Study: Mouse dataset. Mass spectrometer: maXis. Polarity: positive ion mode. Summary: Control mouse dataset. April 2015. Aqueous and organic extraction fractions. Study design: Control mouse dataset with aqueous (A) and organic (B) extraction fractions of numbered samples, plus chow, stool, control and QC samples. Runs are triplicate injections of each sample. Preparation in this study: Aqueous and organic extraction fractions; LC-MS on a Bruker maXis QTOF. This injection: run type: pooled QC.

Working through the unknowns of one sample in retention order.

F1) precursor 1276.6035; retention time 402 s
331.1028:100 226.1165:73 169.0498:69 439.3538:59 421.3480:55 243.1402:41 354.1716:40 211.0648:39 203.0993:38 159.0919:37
Ion formula probably C61H95O28+. What was isolated is the M+1 isotope of that ion.

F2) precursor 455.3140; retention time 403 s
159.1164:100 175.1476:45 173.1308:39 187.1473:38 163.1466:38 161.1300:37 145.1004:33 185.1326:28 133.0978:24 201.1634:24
Composition C29H43O4+; not identified further.

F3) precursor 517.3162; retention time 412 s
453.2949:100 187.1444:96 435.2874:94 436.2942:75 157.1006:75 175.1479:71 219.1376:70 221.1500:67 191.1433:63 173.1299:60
Ion formula probably C30H45O7+. Some main peaks are unassigned, so the spectrum may be mixed.

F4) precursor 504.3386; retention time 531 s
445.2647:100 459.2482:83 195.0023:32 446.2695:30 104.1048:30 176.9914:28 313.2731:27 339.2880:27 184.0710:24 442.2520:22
Ion formula probably C24H52NNaO6P+. This scan alone may not settle the call.

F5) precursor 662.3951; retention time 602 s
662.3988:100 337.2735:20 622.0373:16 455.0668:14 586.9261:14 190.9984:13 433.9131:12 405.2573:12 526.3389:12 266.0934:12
Ion formula probably C33H57N3NaO9+. This scan alone may not settle the call. Some main peaks are unassigned, so the spectrum may be mixed.

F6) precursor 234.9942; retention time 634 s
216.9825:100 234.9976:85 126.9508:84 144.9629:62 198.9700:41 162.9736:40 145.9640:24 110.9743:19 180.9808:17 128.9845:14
Likely inorganic or metal-containing ion.

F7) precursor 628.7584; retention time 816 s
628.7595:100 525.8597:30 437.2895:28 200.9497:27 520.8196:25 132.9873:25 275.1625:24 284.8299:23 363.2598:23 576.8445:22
Likely inorganic or metal-containing ion.

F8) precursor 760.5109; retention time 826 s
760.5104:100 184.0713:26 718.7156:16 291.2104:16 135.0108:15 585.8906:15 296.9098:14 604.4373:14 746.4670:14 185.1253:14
Likely the lipid PS 34:2 (C40H74NO10P, [M+H]+).

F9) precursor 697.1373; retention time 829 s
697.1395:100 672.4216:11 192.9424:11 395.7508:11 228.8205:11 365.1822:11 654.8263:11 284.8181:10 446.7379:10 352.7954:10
Likely inorganic or metal-containing ion.

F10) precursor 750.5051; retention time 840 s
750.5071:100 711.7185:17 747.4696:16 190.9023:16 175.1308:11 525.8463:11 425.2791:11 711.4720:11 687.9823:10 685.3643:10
Ion formula probably C42H73NO8P+. This scan alone may not settle the call.
